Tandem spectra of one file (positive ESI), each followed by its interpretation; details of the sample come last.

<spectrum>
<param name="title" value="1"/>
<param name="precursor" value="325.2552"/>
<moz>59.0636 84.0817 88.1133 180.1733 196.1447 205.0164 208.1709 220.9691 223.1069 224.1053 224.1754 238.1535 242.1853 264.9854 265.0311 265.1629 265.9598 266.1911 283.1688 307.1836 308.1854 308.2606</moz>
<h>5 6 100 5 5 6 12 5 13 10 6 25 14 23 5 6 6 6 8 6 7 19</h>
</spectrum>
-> Small ions: 88.1133 C5H14N+, 84.0817 C5H10N+. RT 17.5 min.

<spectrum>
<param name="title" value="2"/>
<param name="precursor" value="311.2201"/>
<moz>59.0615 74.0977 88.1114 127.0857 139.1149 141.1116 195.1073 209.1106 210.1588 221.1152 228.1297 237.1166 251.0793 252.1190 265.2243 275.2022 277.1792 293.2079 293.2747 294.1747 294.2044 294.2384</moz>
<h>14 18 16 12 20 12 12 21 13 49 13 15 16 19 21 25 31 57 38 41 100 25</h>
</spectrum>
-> Precursor loses H2O to 293.2079. Small ions: 88.1114 C5H14N+, 74.0977 C4H12N+, 59.0615 C2H7N2+. RT 17.9 min.

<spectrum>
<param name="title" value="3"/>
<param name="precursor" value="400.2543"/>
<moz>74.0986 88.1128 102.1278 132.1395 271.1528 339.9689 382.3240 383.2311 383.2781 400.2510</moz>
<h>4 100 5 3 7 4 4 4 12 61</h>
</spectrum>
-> Small ions: 88.1128 C5H14N+. RT 17.3 min.

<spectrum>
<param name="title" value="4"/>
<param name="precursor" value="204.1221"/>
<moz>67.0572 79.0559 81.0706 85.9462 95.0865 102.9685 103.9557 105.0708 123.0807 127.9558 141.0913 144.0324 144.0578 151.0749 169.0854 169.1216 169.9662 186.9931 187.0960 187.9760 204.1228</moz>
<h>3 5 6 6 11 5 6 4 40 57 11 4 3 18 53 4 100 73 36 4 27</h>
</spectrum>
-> Likely formula C9H14O4 ([M+NH4]+, ion C9H18NO4+). Much of the strong signal is not assigned to this ion. RT 17.2 min.

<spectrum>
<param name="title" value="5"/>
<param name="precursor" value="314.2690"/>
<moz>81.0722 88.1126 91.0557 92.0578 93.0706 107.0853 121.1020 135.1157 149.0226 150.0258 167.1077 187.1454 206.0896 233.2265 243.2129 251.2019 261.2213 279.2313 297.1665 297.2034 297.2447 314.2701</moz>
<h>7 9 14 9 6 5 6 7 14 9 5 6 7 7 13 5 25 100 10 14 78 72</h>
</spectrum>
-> Best ion formula, uncertain: C18H36NO3+. This ion alone may not settle the call. RT 18.4 min.

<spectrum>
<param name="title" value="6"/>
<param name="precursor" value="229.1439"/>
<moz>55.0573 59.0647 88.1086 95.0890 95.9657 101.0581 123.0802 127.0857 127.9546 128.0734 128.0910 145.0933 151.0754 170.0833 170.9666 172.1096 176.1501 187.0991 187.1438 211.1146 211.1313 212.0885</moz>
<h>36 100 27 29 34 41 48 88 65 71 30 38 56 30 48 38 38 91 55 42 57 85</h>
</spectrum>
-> Best ion formula, uncertain: C12H21O4+. This spectrum alone may not be enough to confirm it. RT 18.3 min.

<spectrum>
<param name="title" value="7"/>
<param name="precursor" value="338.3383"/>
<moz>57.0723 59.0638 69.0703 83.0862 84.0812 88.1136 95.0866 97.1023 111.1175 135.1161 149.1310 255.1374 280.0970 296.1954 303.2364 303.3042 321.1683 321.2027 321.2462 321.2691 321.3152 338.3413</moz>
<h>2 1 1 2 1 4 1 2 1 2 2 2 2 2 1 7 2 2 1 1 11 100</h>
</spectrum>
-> Best ion formula, uncertain: C22H44NO+. Estimated probability 0.80. RT 17.8 min.
Peak formulas, by exact mass: m/z 69.0703 C5H9+ | m/z 83.0862 C6H11+ | m/z 84.0812 C5H10N+ | m/z 95.0866 C7H11+ | m/z 97.1023 C7H13+ | m/z 111.1175 C8H15+ | m/z 135.1161 C10H15+ | m/z 149.1310 C11H17+ | m/z 303.3042 C22H39+ (loss of H2O + NH3) | m/z 321.3152 C22H41O+ (loss of NH3) | m/z 338.3413 C22H44NO+ precursor

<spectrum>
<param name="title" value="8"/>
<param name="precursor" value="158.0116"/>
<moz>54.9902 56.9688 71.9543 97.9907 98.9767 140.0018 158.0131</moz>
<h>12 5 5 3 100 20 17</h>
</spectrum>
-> Likely inorganic or metal-containing ion. Estimated probability 0.80. RT 18.4 min.

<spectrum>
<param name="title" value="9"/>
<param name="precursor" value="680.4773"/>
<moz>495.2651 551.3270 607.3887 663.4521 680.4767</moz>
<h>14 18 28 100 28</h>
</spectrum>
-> [M+NH4]+ of C42H63O4P; probably Tris(2,4-di-tert-butylphenyl)phosphate, CC(C)(C)c1ccc(OP(=O)(Oc2ccc(C(C)(C)C)cc2C(C)(C)C)Oc2ccc(C(C)(C)C)cc2C(C)(C)C)c(C(C)(C)C)c1 or a near isomer. Likely class: Organic phosphoric acids and derivatives. Estimated probability 0.78. RT 17.4 min.
Peak formulas, by exact mass: m/z 495.2651 C30H40O4P+ | m/z 551.3270 C34H48O4P+ | m/z 607.3887 C38H56O4P+ (loss of C4H11N) | m/z 663.4521 C42H64O4P+ (loss of NH3) | m/z 680.4767 C42H67NO4P+ precursor
Ranked candidates for C42H63O4P [M+NH4]+: Tris(2,4-di-tert-butylphenyl)phosphate, CC(C)(C)c1ccc(OP(=O)(Oc2ccc(C(C)(C)C)cc2C(C)(C)C)Oc2ccc(C(C)(C)C)cc2C(C)(C)C)c(C(C)(C)C)c1, p=0.36 | tris(3,5-ditert-butylphenyl) phosphate, CC(C)(C)c1cc(OP(=O)(Oc2cc(C(C)(C)C)cc(C(C)(C)C)c2)Oc2cc(C(C)(C)C)cc(C(C)(C)C)c2)cc(C(C)(C)C)c1, p=0.04 | not listed, p=0.60

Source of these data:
Run type: pooled QC
Data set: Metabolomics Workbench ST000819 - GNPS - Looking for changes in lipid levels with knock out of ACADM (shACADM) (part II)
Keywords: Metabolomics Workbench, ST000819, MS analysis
